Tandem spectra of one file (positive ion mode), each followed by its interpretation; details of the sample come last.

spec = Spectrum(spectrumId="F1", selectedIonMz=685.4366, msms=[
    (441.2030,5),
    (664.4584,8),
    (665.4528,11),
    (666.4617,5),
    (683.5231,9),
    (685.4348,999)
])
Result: Best ion formula, uncertain: C42H63NaO4P+. Another ion of the same compound would help confirm this. It comes off at 697 s.

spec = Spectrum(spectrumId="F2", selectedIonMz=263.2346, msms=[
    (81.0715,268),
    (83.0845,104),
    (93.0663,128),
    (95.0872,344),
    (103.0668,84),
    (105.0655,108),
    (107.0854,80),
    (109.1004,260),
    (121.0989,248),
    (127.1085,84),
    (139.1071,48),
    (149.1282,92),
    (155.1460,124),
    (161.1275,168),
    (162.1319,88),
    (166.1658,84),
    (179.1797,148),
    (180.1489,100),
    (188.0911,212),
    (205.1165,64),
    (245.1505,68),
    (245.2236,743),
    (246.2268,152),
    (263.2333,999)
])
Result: Neutral losses: H2O to 245.2236. Ion formula C18H31O+; adduct and structure open. It comes off at 701 s.

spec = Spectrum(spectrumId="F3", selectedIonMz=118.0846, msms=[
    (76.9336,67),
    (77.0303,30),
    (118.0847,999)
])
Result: Best ion formula, uncertain: C5H12NO2+. This scan alone may not settle the call. It comes off at 696 s.

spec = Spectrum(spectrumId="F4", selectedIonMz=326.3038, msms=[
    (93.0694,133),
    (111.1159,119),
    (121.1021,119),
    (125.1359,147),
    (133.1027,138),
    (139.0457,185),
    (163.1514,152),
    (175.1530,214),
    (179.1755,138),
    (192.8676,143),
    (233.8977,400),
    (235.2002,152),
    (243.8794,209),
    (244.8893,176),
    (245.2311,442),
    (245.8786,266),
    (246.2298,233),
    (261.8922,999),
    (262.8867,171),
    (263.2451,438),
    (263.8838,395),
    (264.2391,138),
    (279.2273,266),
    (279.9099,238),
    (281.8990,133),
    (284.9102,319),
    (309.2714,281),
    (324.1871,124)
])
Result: Best ion formula, uncertain: C20H40NO2+. Much of the strong signal is not assigned to this ion. It comes off at 704 s.

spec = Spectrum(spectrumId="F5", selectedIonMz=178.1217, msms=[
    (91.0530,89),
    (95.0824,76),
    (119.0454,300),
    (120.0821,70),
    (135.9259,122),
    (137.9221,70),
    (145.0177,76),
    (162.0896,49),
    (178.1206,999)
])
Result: Ion formula C11H16NO+; adduct and structure open. This scan alone may not settle the call. It comes off at 698 s.

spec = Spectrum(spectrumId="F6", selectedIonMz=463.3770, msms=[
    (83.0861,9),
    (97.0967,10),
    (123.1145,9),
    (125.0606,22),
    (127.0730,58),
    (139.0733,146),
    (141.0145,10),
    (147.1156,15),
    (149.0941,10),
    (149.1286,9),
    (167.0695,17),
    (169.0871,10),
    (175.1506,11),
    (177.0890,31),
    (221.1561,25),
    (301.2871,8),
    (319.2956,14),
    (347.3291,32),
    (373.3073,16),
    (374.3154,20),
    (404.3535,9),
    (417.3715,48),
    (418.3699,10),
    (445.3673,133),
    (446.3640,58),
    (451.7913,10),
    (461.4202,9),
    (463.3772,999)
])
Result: Neutral losses: H2O to 445.3673, CH2O2 to 417.3715. Best ion formula, uncertain: C29H51O4+. Confidence 0.57. It comes off at 713 s.

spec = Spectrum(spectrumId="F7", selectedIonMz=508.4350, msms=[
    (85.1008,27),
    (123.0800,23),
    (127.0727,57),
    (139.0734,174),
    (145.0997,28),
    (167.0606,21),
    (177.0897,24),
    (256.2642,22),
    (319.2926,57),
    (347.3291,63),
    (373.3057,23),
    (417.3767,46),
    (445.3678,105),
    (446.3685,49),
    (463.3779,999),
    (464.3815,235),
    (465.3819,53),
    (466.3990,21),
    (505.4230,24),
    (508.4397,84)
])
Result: Neutral losses: C2H7N to 463.3779. Tentative formulas, best first: C31H58NO4+, score 0.59. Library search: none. It comes off at 713 s.

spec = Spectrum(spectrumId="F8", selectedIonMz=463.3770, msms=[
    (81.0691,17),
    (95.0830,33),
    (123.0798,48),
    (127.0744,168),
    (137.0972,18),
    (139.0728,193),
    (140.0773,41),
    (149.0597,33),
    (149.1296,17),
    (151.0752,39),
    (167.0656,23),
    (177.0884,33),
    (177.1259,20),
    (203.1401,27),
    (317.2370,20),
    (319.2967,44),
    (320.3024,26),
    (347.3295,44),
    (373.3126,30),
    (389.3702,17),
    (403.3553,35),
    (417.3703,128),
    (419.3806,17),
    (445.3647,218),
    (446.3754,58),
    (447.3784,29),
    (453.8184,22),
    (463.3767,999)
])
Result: Neutral losses: H2O to 445.3647, CH2O2 to 417.3703, C2H4O2 to 403.3553. Ion formula C29H51O4+; adduct and structure open. This scan alone may not settle the call. Confidence 0.93. It comes off at 711 s.

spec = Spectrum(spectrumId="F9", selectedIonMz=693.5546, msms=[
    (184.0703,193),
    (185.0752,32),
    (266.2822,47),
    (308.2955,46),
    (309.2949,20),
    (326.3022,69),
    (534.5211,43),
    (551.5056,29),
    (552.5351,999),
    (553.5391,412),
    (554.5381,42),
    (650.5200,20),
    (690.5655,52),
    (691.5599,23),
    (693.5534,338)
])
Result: Neutral losses: C2H8NO4P to 552.5351. Best ion formula, uncertain: C37H78N2O7P+. Confidence 0.53. It comes off at 713 s.

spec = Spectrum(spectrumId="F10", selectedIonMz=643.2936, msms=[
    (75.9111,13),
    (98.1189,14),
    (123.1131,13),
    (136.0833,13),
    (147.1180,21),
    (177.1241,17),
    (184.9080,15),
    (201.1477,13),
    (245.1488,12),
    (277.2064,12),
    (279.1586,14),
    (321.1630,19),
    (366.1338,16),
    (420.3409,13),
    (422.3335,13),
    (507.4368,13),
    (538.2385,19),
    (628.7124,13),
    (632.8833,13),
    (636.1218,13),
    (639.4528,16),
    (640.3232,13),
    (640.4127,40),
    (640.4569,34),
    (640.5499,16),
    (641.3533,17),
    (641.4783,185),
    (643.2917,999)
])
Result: Best ion formula, uncertain: C33H50NaO7P2+. Another ion of the same compound would help confirm this. It comes off at 705 s.

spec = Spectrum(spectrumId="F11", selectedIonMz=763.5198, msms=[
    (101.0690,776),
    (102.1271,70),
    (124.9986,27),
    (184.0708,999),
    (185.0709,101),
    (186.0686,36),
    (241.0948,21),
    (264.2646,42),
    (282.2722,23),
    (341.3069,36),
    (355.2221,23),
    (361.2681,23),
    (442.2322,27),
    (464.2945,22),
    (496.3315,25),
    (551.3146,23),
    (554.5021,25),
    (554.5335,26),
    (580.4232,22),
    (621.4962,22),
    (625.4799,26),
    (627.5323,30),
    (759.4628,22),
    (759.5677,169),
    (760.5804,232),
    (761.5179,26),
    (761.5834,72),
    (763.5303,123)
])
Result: Low-mass fragments fit 102.1271 C6H16N+, 101.0690 C4H9N2O+. No confident formula. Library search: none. It comes off at 711 s.

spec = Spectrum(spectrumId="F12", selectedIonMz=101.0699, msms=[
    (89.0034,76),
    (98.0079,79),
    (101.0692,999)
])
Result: Best ion formula, uncertain: C4H9N2O+. This scan alone may not settle the call. It comes off at 705 s.

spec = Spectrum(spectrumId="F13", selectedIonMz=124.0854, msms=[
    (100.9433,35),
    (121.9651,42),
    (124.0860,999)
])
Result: Best ion formula, uncertain: C6H10N3+. It comes off at 702 s.

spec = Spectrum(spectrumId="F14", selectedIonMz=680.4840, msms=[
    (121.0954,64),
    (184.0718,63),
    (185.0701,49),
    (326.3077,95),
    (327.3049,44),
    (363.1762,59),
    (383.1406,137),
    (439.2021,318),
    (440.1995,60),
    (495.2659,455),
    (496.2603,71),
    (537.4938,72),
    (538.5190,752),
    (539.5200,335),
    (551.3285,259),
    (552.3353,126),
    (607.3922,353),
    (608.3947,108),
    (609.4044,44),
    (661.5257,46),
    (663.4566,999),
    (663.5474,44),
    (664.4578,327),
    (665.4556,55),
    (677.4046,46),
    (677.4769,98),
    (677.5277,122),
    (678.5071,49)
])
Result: Neutral losses: NH3 to 663.4566. Best ion formula, uncertain: C42H67NO4P+. It comes off at 696 s.

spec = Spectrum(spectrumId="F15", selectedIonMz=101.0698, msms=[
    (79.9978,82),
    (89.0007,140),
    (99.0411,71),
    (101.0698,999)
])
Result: Best ion formula, uncertain: C4H9N2O+. It comes off at 698 s.

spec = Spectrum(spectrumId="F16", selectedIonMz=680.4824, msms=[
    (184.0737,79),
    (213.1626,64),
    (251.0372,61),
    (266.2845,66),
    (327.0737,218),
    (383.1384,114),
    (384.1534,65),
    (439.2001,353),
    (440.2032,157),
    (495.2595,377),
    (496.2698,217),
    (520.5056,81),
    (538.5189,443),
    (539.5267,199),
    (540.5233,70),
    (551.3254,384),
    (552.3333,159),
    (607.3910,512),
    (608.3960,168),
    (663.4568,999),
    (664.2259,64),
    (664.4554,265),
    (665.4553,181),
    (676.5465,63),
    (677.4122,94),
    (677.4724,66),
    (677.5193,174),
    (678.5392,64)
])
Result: Neutral losses: NH3 to 663.4568. Best ion formula, uncertain: C42H67NO4P+. Confidence 0.74. It comes off at 697 s.

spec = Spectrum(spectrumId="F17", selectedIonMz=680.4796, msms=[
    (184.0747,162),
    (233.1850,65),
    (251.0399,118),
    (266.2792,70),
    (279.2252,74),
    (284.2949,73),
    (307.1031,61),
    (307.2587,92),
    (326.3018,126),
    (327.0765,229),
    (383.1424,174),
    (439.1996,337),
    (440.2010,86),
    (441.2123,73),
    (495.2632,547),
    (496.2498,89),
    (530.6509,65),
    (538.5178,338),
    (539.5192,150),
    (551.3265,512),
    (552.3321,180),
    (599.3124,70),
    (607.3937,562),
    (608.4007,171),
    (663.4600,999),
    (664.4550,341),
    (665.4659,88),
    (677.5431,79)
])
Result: Best ion formula, uncertain: C42H67NO4P+. This scan alone may not settle the call. It comes off at 699 s.

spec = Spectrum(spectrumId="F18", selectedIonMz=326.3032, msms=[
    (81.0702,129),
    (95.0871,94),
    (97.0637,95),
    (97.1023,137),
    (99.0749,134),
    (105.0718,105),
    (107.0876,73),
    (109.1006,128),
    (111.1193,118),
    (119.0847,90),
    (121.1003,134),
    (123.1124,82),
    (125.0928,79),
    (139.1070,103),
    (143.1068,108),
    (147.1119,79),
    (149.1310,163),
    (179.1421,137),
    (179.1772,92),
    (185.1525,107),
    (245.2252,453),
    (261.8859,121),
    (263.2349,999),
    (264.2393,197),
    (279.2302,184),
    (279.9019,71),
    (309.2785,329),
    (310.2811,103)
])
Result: C20H40NO2+; most likely C20H36O2 as [M+NH4]+. No structure assigned. Class: Fatty Acyls. Confidence 0.74. It comes off at 700 s.

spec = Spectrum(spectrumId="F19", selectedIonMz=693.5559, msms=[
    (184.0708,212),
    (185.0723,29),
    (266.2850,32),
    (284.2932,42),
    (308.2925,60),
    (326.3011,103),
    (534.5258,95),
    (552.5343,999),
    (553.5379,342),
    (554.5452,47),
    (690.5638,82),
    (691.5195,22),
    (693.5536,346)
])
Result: Neutral losses: C2H8NO4P to 552.5343. Best ion formula, uncertain: C37H78N2O7P+. Confidence 0.53. It comes off at 713 s.

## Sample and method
Species: Mus musculus
Instrument: maXis
Preparation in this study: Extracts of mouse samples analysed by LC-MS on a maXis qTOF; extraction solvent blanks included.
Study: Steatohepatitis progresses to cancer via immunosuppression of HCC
